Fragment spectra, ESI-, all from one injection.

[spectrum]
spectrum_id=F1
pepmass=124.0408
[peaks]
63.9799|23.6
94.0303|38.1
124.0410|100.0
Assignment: C6H6NO2-; most likely C6H7NO2 as [M-H]-. No structure assigned. This scan alone may not settle the call. Confidence 0.83. Elutes at 3.7 min. Energy setting: 30.
Fragment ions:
- 124.0410 C6H6NO2- (precursor)
- 94.0303 C5H4NO- (CH2O lost)
Ranked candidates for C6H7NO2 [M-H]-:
- 5-(hydroxymethyl)-1H-pyrrole-2-carbaldehyde, O=Cc1ccc(CO)[nH]1 0.14
- 3-(hydroxymethyl)-3H-pyridin-2-one, O=C1N=CC=CC1CO 0.03
- other 0.83

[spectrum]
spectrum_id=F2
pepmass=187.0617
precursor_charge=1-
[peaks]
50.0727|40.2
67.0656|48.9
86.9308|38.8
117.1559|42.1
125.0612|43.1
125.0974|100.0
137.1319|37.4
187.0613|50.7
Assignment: Best ion formula, uncertain: C8H11O5-. Some main peaks are unassigned, so the spectrum may be mixed. Elutes at 3.7 min. Energy setting: 30.

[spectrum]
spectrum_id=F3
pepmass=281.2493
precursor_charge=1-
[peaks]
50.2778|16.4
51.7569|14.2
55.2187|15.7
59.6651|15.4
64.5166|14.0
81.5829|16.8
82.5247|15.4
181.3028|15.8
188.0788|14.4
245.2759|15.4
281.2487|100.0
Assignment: Composition C18H33O2-; not identified further. This scan alone may not settle the call. Some main peaks are unassigned, so the spectrum may be mixed. Elutes at 3.7 min. Energy setting: 30.

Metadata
Mass spectrometer: Thermo Orbitrap Exploris 120
Sample: treatment: thermophilic isolate inoculated, 55 C for 48 hours; group: thermophile; material: sterilized milk culture; strain: isolate GR1; method: negative ion mode; chromatography: Reversed phase; ACQUITY UPLC HSS T3 (150 x 2.1mm,1.8um)
Data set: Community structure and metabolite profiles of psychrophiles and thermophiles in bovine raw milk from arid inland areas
